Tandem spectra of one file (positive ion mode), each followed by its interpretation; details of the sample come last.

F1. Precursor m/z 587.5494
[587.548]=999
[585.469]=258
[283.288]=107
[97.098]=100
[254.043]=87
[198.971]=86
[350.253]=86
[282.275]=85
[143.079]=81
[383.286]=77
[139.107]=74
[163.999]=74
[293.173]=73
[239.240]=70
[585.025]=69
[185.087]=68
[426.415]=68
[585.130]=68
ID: Tentative composition C36H72N2NaO2+. Another ion of the same compound would help confirm this. Eluted at 636 s.

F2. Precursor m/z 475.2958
[251.045]=999 (C12H12O4P+)
[307.109]=848 (C16H20O4P+)
[363.170]=828 (C20H28O4P+)
[308.107]=317
[185.074]=153
[188.968]=124
[186.077]=111
[247.114]=110
[226.076]=104
[251.120]=104
[377.296]=96
[220.141]=95
[225.774]=95
[79.983]=93
[155.079]=93
[150.984]=90
[139.073]=88
[166.993]=88
ID: Tentative composition C28H44O4P+. Class: Organic phosphoric acids and derivatives. (p = 0.57). Eluted at 497 s.
Ranked candidates for C28H43O4P [M+H]+: CC(C)(C)CC(C)(C)c1ccc(OP(=O)(O)Oc2ccc(C(C)(C)CC(C)(C)C)cc2)cc1 (0.38) | other (0.62)

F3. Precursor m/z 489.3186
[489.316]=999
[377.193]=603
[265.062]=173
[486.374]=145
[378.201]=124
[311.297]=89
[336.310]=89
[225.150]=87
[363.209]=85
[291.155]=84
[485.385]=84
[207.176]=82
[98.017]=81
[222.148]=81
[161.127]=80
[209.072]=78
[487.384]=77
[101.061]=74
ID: Tentative composition C27H46NaO6+. Another ion of the same compound would help confirm this. Eluted at 562 s.

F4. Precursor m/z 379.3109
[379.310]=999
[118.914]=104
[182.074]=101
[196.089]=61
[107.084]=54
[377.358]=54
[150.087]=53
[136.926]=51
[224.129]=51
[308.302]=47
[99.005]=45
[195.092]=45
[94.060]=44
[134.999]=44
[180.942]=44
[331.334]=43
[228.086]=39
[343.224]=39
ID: Tentative composition C24H40N2Na+. A better scan would help confirm this. Eluted at 477 s.

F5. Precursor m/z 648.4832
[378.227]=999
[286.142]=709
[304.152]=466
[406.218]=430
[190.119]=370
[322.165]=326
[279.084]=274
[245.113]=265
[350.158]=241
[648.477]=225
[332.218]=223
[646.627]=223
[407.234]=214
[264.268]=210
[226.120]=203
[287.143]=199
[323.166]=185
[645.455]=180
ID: Formula candidates: C38H66NO7+ (86% of fragment height). If right, neutral C38H65NO7, [M+H]+. Under C38H66NO7+: assigned ions: 406.218 C22H32NO6+, 378.227 C21H32NO5+, 350.158 C18H24NO6+, 322.165 C17H24NO5+, 304.152 C17H22NO4+, 286.142 C17H20NO3+, 279.084 C14H15O6+, 264.268 C18H34N+. Eluted at 653 s.

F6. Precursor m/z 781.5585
[413.266]=999 (C26H37O4+)
[391.281]=760 (C24H39O4+)
[392.284]=317
[414.268]=267
[184.070]=122
[301.138]=70
[393.285]=44
[415.266]=38
[666.485]=36
ID: Tentative composition C48H77O8+. Another ion of the same compound would help confirm this. (p = 0.51). Eluted at 590 s.

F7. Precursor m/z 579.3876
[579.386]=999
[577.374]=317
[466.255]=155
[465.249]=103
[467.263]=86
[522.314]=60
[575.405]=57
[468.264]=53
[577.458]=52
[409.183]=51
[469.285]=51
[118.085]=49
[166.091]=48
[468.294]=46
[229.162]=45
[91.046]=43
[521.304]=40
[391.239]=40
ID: By mass alone: 118.085 C5H12NO2+. Eluted at 596 s.

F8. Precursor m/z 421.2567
[421.256]=999 (C23H34N4NaO2+ (precursor))
[171.135]=663
[153.051]=568
[309.128]=299
[172.140]=127
[330.130]=88
[109.093]=68
[154.055]=59
[125.055]=52
[153.011]=48
[236.111]=47
[98.093]=45
[47.028]=45
[91.050]=44 (C2H7N2O2+)
[90.970]=43
[114.088]=43
[418.384]=43
[195.122]=42 (C7H16N4NaO+)
ID: Tentatively BP1.4979, COCCC(=O)NC1CCC(CCN2CCN(c3cccc(C#N)c3)CC2)CC1 or a related isomer (C23H34N4O2, [M+Na]+). Another ion of the same compound would help confirm this. (p = 0.60). Eluted at 514 s.

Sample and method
Study organism: Homo sapiens
Acquired on: maXis
Preparation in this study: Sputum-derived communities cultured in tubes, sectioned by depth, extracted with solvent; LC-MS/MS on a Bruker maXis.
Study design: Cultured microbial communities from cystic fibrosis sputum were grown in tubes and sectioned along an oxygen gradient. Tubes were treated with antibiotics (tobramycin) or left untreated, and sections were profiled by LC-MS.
Material: sputum culture section
Data set: 3D WinCF Tubes
